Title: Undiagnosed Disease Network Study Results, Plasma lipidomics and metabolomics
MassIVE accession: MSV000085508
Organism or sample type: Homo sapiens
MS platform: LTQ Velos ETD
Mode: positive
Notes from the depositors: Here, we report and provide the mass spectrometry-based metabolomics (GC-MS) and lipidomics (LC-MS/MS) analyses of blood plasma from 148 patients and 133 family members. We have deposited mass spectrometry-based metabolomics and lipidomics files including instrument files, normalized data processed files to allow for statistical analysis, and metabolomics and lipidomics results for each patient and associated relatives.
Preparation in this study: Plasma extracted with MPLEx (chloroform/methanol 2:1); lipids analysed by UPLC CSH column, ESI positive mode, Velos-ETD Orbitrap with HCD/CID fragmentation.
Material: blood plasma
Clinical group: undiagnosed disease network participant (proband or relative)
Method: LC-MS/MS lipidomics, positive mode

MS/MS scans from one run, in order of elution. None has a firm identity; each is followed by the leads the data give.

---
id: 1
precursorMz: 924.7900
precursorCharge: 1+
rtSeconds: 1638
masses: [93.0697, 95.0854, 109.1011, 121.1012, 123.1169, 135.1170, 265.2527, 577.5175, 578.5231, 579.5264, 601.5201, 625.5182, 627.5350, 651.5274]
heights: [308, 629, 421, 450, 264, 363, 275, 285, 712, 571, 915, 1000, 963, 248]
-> Ion formula probably C59H104NO6+.

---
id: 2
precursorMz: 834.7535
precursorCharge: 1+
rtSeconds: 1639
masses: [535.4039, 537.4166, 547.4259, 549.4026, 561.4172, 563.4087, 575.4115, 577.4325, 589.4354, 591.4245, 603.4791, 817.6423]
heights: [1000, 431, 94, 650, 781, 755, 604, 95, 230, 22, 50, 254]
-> Ion formula C52H100NO6+; adduct and structure open. This scan alone may not settle the call. Much of the strong signal is not assigned to this ion.

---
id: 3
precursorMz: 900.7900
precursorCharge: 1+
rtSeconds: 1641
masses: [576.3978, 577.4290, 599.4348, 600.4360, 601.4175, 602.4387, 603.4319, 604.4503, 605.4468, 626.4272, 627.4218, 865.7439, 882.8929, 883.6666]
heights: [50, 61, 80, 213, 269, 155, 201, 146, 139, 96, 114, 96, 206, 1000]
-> Ion formula probably C57H104NO6+. The selected precursor is its M+2 isotope peak.

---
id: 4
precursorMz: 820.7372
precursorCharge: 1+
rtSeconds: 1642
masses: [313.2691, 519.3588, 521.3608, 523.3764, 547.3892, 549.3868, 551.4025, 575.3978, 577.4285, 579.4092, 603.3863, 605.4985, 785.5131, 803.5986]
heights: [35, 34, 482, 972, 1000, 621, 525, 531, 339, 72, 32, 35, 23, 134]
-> Ion formula C51H98NO6+; adduct and structure open. This scan alone may not settle the call. Much of the strong signal is not assigned to this ion.

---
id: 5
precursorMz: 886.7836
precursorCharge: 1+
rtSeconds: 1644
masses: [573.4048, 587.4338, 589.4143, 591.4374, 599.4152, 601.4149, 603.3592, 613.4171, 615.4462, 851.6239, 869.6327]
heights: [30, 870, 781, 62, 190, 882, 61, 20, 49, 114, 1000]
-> Ion formula C56H104NO6+; adduct and structure open. This scan alone may not settle the call. Much of the strong signal is not assigned to this ion.

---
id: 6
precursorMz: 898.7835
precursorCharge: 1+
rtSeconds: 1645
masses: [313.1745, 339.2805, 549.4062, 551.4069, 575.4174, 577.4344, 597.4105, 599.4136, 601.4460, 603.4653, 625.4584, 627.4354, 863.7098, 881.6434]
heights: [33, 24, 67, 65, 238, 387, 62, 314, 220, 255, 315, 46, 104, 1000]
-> Ion formula probably C57H104NO6+. Much of the strong signal is not assigned to this ion.

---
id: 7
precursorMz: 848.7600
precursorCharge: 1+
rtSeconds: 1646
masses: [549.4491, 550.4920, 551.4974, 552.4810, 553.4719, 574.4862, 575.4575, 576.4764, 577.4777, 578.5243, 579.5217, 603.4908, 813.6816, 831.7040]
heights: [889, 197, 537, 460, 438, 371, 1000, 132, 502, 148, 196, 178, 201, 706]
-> Ion formula probably C53H100NO6+. Likely class: Glycerolipids. The selected precursor is its M+2 isotope peak. (p = 0.88)

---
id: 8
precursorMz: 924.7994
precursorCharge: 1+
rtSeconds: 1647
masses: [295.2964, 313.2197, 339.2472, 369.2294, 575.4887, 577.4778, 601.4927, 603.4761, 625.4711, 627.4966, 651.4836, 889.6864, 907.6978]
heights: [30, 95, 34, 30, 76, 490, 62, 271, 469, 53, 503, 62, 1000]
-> Ion formula C59H106NO6+; adduct and structure open. This scan alone may not settle the call. Much of the strong signal is not assigned to this ion.

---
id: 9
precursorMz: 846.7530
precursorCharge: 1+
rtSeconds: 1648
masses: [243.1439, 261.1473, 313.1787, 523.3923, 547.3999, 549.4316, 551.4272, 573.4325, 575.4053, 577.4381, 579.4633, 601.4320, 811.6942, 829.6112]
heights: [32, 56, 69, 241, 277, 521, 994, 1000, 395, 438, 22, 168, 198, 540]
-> Ion formula probably C53H100NO6+. Much of the strong signal is not assigned to this ion.

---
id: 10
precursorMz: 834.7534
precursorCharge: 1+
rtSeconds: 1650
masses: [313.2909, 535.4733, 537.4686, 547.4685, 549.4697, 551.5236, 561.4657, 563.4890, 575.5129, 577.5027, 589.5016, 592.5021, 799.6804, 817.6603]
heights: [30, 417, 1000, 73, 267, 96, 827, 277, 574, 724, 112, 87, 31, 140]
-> Ion formula C52H100NO6+; adduct and structure open.

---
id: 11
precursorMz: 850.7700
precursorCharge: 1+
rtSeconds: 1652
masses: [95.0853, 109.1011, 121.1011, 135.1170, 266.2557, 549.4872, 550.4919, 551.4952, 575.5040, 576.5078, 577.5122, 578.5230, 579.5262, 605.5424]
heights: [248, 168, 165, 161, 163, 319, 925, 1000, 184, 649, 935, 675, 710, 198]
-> Ion formula probably C53H102NO6+. The selected precursor is its M+2 isotope peak.

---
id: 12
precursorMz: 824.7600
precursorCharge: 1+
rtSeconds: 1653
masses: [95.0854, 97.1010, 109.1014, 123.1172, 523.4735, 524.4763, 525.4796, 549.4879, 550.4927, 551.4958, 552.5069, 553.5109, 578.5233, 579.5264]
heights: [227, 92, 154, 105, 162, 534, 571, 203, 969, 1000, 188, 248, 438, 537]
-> Ion formula C51H100NO6+; adduct and structure open. The selected precursor is its M+2 isotope peak.

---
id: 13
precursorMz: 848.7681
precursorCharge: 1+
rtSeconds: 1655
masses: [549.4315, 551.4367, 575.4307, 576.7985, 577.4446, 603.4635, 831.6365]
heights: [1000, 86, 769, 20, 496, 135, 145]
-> Ion formula C53H102NO6+; adduct and structure open. This scan alone may not settle the call. Much of the strong signal is not assigned to this ion.

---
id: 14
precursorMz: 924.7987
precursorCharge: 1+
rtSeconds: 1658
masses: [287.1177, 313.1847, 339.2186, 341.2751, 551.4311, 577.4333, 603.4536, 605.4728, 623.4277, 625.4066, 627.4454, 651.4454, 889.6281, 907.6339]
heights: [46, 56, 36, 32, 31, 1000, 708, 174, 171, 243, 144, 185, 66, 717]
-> Ion formula C59H106NO6+; adduct and structure open. This scan alone may not settle the call.

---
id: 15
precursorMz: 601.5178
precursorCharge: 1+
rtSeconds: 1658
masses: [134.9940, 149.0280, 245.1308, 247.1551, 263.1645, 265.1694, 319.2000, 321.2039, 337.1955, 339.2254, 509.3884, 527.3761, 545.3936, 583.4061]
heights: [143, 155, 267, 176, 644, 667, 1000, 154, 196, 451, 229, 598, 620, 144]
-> Ion formula probably C39H69O4+. This scan alone may not settle the call. Much of the strong signal is not assigned to this ion.

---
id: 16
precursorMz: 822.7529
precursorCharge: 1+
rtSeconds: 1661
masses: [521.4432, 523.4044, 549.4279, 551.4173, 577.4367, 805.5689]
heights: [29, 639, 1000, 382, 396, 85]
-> Ion formula C51H100NO6+; adduct and structure open. This scan alone may not settle the call. Much of the strong signal is not assigned to this ion.

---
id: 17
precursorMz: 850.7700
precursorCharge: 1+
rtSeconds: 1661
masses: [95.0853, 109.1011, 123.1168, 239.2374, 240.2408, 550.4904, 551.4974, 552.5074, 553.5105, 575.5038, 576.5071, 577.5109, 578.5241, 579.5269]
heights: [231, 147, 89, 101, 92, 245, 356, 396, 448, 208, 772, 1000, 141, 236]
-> Ion formula probably C53H102NO6+. The selected precursor is its M+2 isotope peak.

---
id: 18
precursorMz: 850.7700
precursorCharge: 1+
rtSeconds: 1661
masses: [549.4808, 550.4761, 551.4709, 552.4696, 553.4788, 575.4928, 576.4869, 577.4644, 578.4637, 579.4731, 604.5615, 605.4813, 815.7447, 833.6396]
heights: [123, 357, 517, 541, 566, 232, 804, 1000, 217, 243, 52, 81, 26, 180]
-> Ion formula probably C53H102NO6+. The selected precursor is its M+2 isotope peak.

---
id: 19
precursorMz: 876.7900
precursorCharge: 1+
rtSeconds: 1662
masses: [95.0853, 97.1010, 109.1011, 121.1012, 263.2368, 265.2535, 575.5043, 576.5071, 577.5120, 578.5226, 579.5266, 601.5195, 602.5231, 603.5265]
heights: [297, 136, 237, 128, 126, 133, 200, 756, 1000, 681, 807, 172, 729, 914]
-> Ion formula probably C55H104NO6+. The selected precursor is its M+2 isotope peak.

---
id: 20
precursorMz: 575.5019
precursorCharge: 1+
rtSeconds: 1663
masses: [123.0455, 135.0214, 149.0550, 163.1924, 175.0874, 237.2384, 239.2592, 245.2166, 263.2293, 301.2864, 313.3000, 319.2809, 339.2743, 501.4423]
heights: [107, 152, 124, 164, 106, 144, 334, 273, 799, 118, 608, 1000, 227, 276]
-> Ion formula C37H67O4+; adduct and structure open. This scan alone may not settle the call. Much of the strong signal is not assigned to this ion.

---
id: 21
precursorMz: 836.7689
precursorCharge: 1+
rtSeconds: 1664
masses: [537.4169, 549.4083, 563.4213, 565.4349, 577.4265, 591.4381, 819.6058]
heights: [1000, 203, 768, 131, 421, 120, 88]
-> Ion formula C52H102NO6+; adduct and structure open. This scan alone may not settle the call. Much of the strong signal is not assigned to this ion.

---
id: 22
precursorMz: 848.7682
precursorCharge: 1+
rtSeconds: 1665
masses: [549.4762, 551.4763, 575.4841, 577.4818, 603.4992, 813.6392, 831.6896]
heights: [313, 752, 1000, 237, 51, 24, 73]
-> Ion formula C53H102NO6+; adduct and structure open. This scan alone may not settle the call. Much of the strong signal is not assigned to this ion.

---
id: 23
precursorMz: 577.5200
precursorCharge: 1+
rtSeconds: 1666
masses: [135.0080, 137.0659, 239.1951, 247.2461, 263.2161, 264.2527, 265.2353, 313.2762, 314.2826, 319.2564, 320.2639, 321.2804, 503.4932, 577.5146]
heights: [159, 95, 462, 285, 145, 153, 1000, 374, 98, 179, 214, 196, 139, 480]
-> Ion formula C37H69O4+; adduct and structure open. This scan alone may not settle the call. Much of the strong signal is not assigned to this ion.

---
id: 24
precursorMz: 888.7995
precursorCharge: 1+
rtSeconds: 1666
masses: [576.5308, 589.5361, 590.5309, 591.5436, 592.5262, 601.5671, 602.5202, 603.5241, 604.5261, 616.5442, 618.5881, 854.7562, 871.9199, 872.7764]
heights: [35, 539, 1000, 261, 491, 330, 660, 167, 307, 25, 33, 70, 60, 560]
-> Ion formula probably C56H106NO6+.

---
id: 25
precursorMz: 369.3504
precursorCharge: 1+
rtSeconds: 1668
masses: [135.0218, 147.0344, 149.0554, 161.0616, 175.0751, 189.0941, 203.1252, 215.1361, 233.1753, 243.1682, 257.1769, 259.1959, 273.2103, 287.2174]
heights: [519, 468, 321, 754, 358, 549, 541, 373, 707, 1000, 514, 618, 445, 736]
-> Ion formula C27H45+; adduct and structure open. This scan alone may not settle the call. Much of the strong signal is not assigned to this ion.

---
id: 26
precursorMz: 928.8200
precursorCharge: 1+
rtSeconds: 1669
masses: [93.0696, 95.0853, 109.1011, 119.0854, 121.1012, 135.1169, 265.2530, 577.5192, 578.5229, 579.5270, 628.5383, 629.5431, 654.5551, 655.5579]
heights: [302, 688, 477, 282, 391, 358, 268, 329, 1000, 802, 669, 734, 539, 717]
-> Ion formula C59H108NO6+; adduct and structure open. Likely class: Glycerolipids. The selected precursor is its M+2 isotope peak. (p = 0.97)

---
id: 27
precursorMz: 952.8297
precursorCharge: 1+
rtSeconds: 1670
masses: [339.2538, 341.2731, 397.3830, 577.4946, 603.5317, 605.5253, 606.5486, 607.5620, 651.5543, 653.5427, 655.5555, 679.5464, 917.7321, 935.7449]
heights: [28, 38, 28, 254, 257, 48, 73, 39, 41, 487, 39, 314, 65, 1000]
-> Ion formula probably C61H110NO6+. This scan alone may not settle the call. Much of the strong signal is not assigned to this ion.

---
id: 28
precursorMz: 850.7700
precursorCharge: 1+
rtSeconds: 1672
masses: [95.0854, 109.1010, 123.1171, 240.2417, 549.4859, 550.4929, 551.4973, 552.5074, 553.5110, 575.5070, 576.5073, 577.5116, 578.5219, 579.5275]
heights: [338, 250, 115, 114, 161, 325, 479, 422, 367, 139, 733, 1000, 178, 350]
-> Ion formula probably C53H102NO6+. The selected precursor is its M+2 isotope peak.

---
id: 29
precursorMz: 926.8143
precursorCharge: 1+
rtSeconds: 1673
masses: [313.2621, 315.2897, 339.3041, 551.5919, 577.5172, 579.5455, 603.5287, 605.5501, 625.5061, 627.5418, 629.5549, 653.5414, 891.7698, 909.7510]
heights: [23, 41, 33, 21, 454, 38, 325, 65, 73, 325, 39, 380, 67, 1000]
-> Ion formula C59H108NO6+; adduct and structure open.
